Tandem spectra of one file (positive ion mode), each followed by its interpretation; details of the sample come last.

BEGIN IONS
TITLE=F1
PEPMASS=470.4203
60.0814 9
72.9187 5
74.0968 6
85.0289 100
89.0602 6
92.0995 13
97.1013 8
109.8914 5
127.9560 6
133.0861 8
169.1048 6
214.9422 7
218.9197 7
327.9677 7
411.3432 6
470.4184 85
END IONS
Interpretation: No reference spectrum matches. Formula: undetermined. Low-mass fragments fit 133.0861 C6H13O3+, 97.1013 C7H13+, 89.0602 C4H9O2+, 85.0289 C4H5O2+, 74.0968 C4H12N+, 60.0814 C3H10N+. Commonly read as 85.0289 (the acylcarnitine marker), though other structures fit. RT 18.4 min.

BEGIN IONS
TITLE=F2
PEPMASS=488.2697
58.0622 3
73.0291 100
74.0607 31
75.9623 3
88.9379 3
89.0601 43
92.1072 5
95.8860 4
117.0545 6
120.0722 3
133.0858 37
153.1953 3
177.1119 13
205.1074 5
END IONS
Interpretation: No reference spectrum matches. Formula: undetermined. Low-mass fragments fit 117.0545 C5H9O3+, 89.0601 C4H9O2+, 74.0607 C3H8NO+, 73.0291 C3H5O2+. Commonly read as 89.0601 (polyethylene glycol unit), though other structures fit. RT 18.4 min.

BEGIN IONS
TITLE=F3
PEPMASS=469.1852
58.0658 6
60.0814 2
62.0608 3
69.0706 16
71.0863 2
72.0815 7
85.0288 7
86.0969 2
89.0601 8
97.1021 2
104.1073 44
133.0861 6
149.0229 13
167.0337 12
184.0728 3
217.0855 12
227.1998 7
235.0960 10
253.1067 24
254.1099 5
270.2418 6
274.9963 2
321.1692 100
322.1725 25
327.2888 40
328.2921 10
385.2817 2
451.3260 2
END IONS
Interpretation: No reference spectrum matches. Formula: undetermined. Low-mass fragments fit 133.0861 C6H13O3+, 104.1073 C5H14NO+, 89.0601 C4H9O2+, 85.0288 C4H5O2+, 72.0815 C4H10N+, 69.0706 C5H9+, 58.0658 C3H8N+. Commonly read as 104.1073 (choline), though other structures fit. RT 18.0 min.

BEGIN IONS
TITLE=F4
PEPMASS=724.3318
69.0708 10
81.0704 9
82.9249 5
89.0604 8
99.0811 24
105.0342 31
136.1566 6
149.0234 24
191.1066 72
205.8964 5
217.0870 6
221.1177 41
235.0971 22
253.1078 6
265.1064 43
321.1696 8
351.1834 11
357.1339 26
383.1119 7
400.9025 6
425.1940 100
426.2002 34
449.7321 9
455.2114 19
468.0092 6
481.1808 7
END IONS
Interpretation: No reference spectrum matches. Formula: undetermined. Low-mass fragments fit 99.0811 C6H11O+, 89.0604 C4H9O2+, 81.0704 C6H9+. RT 18.0 min.

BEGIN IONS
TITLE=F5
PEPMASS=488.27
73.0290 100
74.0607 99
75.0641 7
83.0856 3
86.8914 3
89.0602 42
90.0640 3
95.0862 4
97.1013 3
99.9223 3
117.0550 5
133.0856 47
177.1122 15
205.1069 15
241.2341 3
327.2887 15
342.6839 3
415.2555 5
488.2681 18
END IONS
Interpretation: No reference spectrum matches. Formula: undetermined. Low-mass fragments fit 117.0550 C5H9O3+, 89.0602 C4H9O2+, 74.0607 C3H8NO+, 73.0290 C3H5O2+. Commonly read as 89.0602 (polyethylene glycol unit), though other structures fit. RT 18.0 min.

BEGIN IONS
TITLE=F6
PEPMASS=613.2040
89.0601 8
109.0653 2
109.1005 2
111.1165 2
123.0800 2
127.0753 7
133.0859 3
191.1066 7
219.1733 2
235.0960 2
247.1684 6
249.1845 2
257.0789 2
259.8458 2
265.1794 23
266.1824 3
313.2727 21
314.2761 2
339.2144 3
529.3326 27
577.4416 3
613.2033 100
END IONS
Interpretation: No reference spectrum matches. Formula: undetermined. Low-mass fragments fit 111.1165 C8H15+, 109.0653 C7H9O+, 89.0601 C4H9O2+. Commonly read as 89.0601 (polyethylene glycol unit), though other structures fit. RT 18.0 min.

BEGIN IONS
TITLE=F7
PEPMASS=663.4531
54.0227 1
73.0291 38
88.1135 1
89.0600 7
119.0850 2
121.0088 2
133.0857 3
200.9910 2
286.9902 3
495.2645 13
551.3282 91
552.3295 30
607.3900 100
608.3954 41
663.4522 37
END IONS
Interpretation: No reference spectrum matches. Formula: undetermined. Low-mass fragments fit 89.0600 C4H9O2+, 73.0291 C3H5O2+. RT 18.0 min.

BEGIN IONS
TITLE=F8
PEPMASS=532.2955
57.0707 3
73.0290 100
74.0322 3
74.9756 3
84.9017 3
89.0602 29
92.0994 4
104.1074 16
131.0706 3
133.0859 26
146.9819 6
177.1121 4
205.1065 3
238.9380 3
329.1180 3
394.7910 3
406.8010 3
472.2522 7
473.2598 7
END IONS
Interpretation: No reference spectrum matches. Formula: undetermined. Low-mass fragments fit 104.1074 C5H14NO+, 89.0602 C4H9O2+, 73.0290 C3H5O2+. Commonly read as 104.1074 (choline), 89.0602 (polyethylene glycol unit), though other structures fit. RT 18.2 min.

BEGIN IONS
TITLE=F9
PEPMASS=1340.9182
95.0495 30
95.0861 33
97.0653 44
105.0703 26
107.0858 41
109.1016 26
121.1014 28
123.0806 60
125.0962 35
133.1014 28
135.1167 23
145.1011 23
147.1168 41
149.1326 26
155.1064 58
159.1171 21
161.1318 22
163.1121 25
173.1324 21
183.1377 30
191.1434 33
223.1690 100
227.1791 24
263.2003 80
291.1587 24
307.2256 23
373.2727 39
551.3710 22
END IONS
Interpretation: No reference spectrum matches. Formula: undetermined. Low-mass fragments fit 173.1324 C13H17+, 163.1121 C11H15O+, 159.1171 C12H15+, 149.1326 C11H17+, 147.1168 C11H15+, 145.1011 C11H13+, 135.1167 C10H15+, 133.1014 C10H13+, 125.0962 C8H13O+, 123.0806 C8H11O+, 121.1014 C9H13+, 109.1016 C8H13+, 107.0858 C8H11+, 105.0703 C8H9+, 97.0653 C6H9O+, 95.0861 C7H11+, 95.0495 C6H7O+. RT 18.1 min.

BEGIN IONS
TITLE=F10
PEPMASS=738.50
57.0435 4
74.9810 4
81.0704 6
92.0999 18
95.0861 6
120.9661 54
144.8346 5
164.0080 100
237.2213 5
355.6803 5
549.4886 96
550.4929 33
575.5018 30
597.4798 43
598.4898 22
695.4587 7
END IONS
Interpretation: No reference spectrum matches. Formula: undetermined. Low-mass fragments fit 95.0861 C7H11+, 81.0704 C6H9+. RT 18.0 min.

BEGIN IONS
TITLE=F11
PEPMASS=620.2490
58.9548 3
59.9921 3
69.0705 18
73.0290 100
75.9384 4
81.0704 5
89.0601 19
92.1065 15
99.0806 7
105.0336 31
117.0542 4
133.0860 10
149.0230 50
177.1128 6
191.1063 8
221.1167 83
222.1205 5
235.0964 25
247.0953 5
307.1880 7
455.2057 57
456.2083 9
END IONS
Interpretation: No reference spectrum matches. Formula: undetermined. Low-mass fragments fit 99.0806 C6H11O+, 89.0601 C4H9O2+, 81.0704 C6H9+, 73.0290 C3H5O2+, 69.0705 C5H9+. Commonly read as 89.0601 (polyethylene glycol unit), though other structures fit. RT 18.3 min.

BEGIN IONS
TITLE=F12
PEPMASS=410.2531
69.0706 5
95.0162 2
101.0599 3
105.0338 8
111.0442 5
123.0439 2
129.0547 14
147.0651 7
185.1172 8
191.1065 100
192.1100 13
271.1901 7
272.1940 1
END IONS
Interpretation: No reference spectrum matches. Formula: undetermined. Low-mass fragments fit 129.0547 C6H9O3+, 111.0442 C6H7O2+, 69.0706 C5H9+. RT 18.5 min.

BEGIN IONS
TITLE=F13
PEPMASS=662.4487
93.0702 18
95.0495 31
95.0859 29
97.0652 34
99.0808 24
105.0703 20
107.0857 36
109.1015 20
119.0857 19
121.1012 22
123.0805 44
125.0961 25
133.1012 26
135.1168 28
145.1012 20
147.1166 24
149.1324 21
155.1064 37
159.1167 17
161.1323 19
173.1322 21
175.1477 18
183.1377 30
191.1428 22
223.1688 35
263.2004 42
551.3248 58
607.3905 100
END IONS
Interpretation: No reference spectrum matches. Formula: undetermined. Low-mass fragments fit 173.1322 C13H17+, 161.1323 C12H17+, 159.1167 C12H15+, 149.1324 C11H17+, 147.1166 C11H15+, 145.1012 C11H13+, 135.1168 C10H15+, 133.1012 C10H13+, 123.0805 C8H11O+, 121.1012 C9H13+, 119.0857 C9H11+, 109.1015 C8H13+, 107.0857 C8H11+, 105.0703 C8H9+, 99.0808 C6H11O+, 97.0652 C6H9O+, 95.0859 C7H11+, 95.0495 C6H7O+, 93.0702 C7H9+. RT 18.1 min.

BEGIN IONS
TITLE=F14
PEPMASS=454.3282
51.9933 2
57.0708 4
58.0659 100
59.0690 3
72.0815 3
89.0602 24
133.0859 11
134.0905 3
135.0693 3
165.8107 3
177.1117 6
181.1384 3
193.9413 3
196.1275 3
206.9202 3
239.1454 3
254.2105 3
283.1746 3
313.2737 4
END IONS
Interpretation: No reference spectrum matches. Formula: undetermined. Low-mass fragments fit 89.0602 C4H9O2+, 58.0659 C3H8N+. Commonly read as 89.0602 (polyethylene glycol unit), though other structures fit. RT 18.2 min.

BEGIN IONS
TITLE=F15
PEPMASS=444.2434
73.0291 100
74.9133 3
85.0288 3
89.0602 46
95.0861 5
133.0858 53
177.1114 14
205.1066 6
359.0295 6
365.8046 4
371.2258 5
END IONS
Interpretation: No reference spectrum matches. Formula: undetermined. Low-mass fragments fit 89.0602 C4H9O2+, 73.0291 C3H5O2+. Commonly read as 89.0602 (polyethylene glycol unit), though other structures fit. RT 18.0 min.

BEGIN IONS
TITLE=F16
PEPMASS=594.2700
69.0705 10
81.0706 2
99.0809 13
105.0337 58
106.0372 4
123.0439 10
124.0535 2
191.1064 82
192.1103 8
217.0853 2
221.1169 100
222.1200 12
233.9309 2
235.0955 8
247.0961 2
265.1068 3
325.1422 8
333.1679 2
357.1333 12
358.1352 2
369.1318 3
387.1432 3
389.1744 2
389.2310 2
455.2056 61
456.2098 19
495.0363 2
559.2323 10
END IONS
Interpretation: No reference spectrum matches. Formula: undetermined. Low-mass fragments fit 99.0809 C6H11O+, 69.0705 C5H9+. RT 18.4 min.

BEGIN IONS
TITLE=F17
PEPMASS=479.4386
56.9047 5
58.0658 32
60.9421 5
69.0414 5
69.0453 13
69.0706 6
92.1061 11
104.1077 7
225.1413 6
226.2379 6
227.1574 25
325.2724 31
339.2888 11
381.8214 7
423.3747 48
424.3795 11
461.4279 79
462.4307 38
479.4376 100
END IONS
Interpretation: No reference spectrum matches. Formula: undetermined. Low-mass fragments fit 104.1077 C5H14NO+, 69.0706 C5H9+, 69.0453 C3H5N2+, 58.0658 C3H8N+. RT 18.3 min.

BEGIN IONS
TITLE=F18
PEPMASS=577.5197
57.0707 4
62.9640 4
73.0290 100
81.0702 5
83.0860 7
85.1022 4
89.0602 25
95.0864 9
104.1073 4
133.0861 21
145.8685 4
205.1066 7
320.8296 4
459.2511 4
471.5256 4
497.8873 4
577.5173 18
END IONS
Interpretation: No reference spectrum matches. Formula: undetermined. Low-mass fragments fit 133.0861 C6H13O3+, 95.0864 C7H11+, 89.0602 C4H9O2+, 83.0860 C6H11+, 81.0702 C6H9+, 73.0290 C3H5O2+. Commonly read as 133.0861 (polyethylene glycol unit), 89.0602 (polyethylene glycol unit), though other structures fit. RT 18.2 min.

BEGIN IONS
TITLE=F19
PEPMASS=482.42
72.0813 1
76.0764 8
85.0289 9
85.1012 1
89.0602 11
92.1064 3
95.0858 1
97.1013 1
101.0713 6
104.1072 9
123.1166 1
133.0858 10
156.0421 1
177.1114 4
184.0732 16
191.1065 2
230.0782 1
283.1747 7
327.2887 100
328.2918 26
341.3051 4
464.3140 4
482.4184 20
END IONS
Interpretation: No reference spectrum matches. Formula: undetermined. Low-mass fragments fit 104.1072 C5H14NO+, 101.0713 C4H9N2O+, 89.0602 C4H9O2+, 85.0289 C4H5O2+, 76.0764 C3H10NO+. RT 18.4 min.

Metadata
Organism or sample type: Theonella swinhoei
MS platform: Q Exactive
Study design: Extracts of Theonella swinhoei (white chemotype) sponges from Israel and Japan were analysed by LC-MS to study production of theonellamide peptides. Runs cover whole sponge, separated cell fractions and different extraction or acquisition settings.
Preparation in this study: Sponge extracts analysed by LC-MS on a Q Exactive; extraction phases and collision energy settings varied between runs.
Material: sponge tissue
Title: Theonella swinhoei (white chemotype)
